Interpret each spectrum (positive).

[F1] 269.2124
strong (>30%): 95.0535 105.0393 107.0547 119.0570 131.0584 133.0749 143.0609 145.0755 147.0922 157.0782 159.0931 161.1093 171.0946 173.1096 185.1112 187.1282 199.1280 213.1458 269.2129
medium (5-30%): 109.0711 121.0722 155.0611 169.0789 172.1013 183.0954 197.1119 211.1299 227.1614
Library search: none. No formula scored well. Retention time: 5.4 min.

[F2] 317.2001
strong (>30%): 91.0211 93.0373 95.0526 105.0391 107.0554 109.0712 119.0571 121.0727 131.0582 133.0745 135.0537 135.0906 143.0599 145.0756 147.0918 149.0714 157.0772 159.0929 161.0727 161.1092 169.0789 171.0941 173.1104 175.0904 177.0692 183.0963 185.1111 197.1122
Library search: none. No formula scored well. Retention time: 5.4 min.

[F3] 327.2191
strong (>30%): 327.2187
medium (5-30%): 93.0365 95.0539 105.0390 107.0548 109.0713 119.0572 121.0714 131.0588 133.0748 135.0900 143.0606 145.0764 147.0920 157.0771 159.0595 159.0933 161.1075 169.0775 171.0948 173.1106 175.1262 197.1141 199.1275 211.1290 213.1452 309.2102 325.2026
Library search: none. No formula scored well. Fragments with one fitting formula: 161.1075 C10H13N2+. Retention time: 5.4 min.

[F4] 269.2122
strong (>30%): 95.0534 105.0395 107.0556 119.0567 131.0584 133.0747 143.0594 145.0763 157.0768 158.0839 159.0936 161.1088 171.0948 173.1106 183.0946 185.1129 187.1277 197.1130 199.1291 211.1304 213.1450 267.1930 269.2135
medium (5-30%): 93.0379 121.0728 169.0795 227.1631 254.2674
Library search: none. No formula scored well. Retention time: 5.4 min.

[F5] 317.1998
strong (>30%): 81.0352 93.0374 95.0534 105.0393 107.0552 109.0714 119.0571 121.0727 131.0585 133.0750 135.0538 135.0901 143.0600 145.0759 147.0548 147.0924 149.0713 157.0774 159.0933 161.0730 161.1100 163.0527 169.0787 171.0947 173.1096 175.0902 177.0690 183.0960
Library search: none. No formula scored well. Retention time: 5.5 min.

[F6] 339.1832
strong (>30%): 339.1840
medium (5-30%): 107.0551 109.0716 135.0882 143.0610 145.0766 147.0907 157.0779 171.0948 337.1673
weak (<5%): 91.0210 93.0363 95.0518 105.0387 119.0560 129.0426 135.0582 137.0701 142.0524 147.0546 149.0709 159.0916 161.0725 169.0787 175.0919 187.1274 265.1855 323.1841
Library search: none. No formula scored well. Retention time: 5.5 min.

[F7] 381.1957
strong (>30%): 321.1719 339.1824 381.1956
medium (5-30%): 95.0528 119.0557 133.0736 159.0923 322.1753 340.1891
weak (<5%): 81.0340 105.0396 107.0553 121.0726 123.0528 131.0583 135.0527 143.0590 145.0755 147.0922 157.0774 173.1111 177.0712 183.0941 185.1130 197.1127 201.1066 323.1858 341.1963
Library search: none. No formula scored well. Fragments with one fitting formula: 81.0340 C5H5O+. Retention time: 5.5 min.

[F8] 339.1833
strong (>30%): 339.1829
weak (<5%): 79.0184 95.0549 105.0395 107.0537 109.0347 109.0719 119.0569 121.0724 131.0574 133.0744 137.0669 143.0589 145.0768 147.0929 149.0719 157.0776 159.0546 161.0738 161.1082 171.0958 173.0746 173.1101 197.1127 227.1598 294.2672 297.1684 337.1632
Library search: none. No formula scored well. Fragments with one fitting formula: 79.0184 C5H3O+. Retention time: 5.5 min.

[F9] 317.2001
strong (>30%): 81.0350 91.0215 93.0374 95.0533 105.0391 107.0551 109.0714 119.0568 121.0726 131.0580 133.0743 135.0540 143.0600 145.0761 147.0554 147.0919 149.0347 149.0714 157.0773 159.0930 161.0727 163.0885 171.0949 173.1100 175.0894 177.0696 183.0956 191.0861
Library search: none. No formula scored well. Retention time: 5.5 min.

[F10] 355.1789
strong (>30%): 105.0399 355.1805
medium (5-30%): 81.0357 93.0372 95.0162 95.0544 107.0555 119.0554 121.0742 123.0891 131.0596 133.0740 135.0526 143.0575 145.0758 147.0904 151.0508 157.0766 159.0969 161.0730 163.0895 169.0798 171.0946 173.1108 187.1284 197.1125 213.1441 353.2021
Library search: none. No formula scored well. Retention time: 5.5 min.

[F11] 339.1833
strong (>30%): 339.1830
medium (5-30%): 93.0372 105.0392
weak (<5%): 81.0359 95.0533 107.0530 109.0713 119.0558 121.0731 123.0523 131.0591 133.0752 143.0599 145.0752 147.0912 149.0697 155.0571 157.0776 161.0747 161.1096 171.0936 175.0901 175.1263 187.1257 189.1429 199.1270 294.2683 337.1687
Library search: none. No formula scored well. Retention time: 5.5 min.

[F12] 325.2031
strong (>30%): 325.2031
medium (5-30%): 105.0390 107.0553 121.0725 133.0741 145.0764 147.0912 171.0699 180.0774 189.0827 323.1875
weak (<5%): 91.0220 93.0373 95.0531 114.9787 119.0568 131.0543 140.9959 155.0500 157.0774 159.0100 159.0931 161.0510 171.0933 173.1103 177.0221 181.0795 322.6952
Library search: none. No formula scored well. Retention time: 5.7 min.

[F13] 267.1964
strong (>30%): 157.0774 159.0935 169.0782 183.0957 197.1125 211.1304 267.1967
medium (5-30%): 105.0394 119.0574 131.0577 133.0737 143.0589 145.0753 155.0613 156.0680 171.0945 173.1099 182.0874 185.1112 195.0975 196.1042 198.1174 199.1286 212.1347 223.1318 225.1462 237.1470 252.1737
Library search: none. No formula scored well. Retention time: 5.7 min.

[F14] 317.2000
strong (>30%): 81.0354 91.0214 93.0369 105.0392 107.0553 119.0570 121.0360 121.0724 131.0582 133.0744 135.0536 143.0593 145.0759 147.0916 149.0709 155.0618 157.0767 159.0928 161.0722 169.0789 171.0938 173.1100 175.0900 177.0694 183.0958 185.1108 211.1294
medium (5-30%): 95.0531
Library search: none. No formula scored well. Retention time: 5.7 min.

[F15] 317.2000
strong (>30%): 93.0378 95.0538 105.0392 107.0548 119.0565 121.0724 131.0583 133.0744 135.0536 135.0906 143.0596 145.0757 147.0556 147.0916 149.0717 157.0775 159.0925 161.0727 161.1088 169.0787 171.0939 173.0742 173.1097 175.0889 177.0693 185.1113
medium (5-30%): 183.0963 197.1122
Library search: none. No formula scored well. Retention time: 5.7 min.

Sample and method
Organism or sample type: Sarcophyton glaucum
Instrument: maXis
Preparation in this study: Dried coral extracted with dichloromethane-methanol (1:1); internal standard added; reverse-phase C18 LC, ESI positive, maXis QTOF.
Latitude and longitude as deposited: 7.27 N, 134.53 E
Genotype: clade D
Method: C18 reverse phase, ESI positive, maXis
Material: soft coral tissue, dried
Extract: dichloromethane-methanol (1:1)
Data set: Sarcophyton coral samples from Palau
Tags: coral
